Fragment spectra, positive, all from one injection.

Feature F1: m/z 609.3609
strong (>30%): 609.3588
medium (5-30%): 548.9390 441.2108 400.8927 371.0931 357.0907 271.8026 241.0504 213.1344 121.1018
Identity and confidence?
Reads as siloxane background ion. This scan alone may not settle the call. (p = 0.89). RT = 11.7 min

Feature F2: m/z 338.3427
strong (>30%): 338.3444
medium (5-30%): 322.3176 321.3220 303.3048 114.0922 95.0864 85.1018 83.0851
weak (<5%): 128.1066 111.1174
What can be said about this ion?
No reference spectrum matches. No confident formula. Neutral losses: H2O + NH3 to 303.3048. RT = 11.7 min

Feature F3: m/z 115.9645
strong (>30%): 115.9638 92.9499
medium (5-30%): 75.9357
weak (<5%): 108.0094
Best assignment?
Reads as inorganic or metal-containing ion. This scan alone may not settle the call. (p = 0.76). RT = 11.8 min

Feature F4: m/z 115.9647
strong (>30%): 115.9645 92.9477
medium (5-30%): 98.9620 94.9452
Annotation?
Reads as inorganic or metal-containing ion. This scan alone may not settle the call. (p = 0.76). RT = 11.8 min

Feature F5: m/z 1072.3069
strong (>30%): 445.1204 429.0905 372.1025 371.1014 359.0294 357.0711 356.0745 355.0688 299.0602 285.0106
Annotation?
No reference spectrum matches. No confident formula. RT = 11.8 min

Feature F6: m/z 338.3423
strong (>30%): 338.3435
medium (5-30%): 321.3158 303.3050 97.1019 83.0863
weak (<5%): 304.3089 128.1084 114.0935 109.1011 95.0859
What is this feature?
Main product ions: 321.3158 C22H41O+, 303.3050 C22H39+. Tentatively the lipid FA 22:1 amide (C22H43NO, [M+H]+). (p = 0.50). RT = 11.8 min

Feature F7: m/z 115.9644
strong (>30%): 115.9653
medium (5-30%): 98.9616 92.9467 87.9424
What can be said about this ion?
Reads as inorganic or metal-containing ion. This scan alone may not settle the call. (p = 0.76). RT = 11.8 min

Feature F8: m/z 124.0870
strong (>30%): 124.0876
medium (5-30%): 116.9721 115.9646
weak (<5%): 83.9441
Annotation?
Tentative composition C6H10N3+. RT = 11.8 min

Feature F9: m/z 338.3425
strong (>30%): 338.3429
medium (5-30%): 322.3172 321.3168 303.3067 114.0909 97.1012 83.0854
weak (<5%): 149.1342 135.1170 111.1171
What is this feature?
Assigned ions: 321.3168 C22H41O+, 114.0909 C6H12NO+, 97.1012 C7H13+, 83.0854 C6H11+. Tentatively the lipid FA 22:1 amide (C22H43NO, [M+H]+). (p = 0.50). RT = 11.8 min

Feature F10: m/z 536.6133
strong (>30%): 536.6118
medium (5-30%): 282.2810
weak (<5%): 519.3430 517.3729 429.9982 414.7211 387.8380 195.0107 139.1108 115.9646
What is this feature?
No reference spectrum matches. No confident formula. RT = 11.8 min

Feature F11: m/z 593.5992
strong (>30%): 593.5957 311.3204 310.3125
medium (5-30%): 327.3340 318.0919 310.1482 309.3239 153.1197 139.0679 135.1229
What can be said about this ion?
Tentative composition C38H77N2O2+. RT = 11.8 min

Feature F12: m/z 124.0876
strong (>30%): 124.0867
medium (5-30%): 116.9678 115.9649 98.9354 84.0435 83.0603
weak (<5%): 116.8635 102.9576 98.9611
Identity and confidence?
Tentative composition C6H10N3+. This scan alone may not settle the call. RT = 11.8 min

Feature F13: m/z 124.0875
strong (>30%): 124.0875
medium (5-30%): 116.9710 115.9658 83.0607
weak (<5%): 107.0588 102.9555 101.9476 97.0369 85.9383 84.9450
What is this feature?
Tentative composition C6H10N3+. RT = 11.9 min

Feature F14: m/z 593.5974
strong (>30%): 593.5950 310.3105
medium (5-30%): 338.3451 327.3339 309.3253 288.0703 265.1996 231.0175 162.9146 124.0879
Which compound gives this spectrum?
Fragments: 310.3105 C20H40NO+, 309.3253 C20H41N2+. Likely formula C38H76N2O2 ([M+H]+, ion C38H77N2O2+). (p = 0.81). RT = 11.9 min.
Chance of each structure for C38H76N2O2 [M+H]+: CCCCCCCCCCCCCCCCCC(=O)NCCNC(=O)CCCCCCCCCCCCCCCCC (0.38) | CC(C)CCCCCCCCCCCCCCC(=O)NCCNC(=O)CCCCCCCCCCCCCCC(C)C (0.07) | not listed (0.55)

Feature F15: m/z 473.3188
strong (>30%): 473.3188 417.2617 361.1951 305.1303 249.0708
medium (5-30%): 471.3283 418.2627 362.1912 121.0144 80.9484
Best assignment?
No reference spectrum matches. Tentative formulas, best first: C24H51NaO3PS+, score 0.16. RT = 11.9 min

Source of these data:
MS platform: maXis 4G
Study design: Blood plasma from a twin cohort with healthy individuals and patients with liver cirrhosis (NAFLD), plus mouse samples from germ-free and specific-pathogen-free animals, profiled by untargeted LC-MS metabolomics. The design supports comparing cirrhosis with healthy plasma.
Sample metadata: run type: blank
Project: Nobel twin study blood plasma
Tags: blood, serum, twins, NAFLD, Cirrhosis
Accession: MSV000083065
